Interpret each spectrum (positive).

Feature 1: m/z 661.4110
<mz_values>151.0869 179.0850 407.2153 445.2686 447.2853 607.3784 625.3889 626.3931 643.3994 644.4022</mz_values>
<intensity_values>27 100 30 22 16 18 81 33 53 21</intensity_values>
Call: Mass differences fit H2O to 643.3994, 2 H2O to 625.3889, 3 H2O to 607.3784. By mass alone: 151.0869 C8H11N2O+. Formula: undetermined. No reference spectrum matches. Retention time: 389 s.

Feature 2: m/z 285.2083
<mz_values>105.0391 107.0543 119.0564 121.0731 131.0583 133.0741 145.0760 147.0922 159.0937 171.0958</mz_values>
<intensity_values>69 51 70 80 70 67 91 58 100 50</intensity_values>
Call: By mass alone: 147.0922 C9H11N2+, 145.0760 C9H9N2+. Formula: undetermined. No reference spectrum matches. Retention time: 379 s.

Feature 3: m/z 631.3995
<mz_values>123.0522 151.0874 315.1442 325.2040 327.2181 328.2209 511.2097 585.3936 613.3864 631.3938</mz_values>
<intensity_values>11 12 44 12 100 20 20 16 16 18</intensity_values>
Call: Tentative composition C40H55O6+. This ion alone may not settle the call. Retention time: 378 s.

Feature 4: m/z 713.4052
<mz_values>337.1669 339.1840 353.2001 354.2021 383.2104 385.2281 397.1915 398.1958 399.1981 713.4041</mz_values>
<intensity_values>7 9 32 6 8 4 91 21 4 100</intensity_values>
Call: Tentative composition C42H58NaO8+. This ion alone may not settle the call. Some main peaks are unassigned, so the spectrum may be mixed. Retention time: 373 s.

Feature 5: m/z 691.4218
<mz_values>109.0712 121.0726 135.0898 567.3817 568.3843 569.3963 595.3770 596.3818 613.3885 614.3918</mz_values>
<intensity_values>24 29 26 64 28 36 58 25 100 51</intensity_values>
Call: Tentative composition C42H59O8+. This scan alone may not settle the call. Retention time: 372 s.

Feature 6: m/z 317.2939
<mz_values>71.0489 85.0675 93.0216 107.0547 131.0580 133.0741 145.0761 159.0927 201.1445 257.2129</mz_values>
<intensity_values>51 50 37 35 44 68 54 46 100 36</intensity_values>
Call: By mass alone: 71.0489 C4H7O+. Formula: undetermined. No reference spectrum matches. Retention time: 392 s.

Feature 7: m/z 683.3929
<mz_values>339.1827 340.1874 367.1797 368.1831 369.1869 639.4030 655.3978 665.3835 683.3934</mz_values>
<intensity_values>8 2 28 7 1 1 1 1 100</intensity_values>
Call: Formula: undetermined. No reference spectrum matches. Retention time: 389 s.

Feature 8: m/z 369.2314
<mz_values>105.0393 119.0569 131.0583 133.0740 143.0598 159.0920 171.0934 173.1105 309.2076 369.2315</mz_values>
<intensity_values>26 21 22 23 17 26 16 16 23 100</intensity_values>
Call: By mass alone: 159.0920 C10H11N2+, 143.0598 C9H7N2+. Commonly read as 159.0920 (tryptophan immonium), though other structures fit. Formula: undetermined. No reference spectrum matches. Retention time: 399 s.

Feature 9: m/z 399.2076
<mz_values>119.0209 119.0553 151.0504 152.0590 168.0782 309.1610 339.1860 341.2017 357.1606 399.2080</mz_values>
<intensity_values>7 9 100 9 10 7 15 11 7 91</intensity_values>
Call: Mass differences fit C2H4O2 to 339.1860. Formula: undetermined. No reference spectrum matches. Retention time: 389 s.

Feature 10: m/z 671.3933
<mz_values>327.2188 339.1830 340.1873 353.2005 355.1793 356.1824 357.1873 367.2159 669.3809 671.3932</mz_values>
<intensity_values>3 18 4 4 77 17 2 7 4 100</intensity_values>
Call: Tentative composition C40H56NaO7+. This ion alone may not settle the call. Retention time: 377 s.

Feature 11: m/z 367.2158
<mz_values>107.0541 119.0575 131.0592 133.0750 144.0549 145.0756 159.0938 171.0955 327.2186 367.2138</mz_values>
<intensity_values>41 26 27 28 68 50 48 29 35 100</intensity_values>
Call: By mass alone: 145.0756 C9H9N2+. Formula: undetermined. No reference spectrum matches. Retention time: 379 s.

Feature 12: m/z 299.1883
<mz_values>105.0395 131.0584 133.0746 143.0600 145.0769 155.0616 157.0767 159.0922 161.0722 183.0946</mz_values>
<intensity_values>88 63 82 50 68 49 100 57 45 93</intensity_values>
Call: By mass alone: 159.0922 C10H11N2+. Commonly read as 159.0922 (tryptophan immonium), though other structures fit. Formula: undetermined. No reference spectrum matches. Retention time: 374 s.

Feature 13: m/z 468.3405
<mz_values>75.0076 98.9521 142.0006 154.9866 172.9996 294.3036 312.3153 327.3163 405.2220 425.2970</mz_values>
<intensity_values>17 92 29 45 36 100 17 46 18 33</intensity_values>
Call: By mass alone: 75.0076 C2H3O3+. Formula: undetermined. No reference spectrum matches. Retention time: 375 s.

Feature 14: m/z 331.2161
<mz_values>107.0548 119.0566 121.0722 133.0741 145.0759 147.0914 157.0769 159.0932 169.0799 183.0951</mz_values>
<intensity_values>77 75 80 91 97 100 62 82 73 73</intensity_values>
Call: By mass alone: 147.0914 C9H11N2+, 145.0759 C9H9N2+. Formula: undetermined. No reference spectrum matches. Retention time: 385 s.

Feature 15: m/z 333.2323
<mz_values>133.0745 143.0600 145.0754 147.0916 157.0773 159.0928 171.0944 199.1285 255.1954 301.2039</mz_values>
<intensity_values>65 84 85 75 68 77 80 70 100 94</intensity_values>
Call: By mass alone: 147.0916 C9H11N2+, 143.0600 C9H7N2+. Formula: undetermined. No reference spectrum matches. Retention time: 396 s.

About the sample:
Organism or sample type: Sarcophyton glaucum
Mass spectrometer: maXis
Sample metadata: material: soft coral tissue, dried; genotype: clade F; method: C18 reverse phase, ESI positive, maXis; latitude and longitude as deposited: 7.27 N, 134.53 E; extract: dichloromethane-methanol (1:1)
Dataset: Sarcophyton coral samples from Palau
Repository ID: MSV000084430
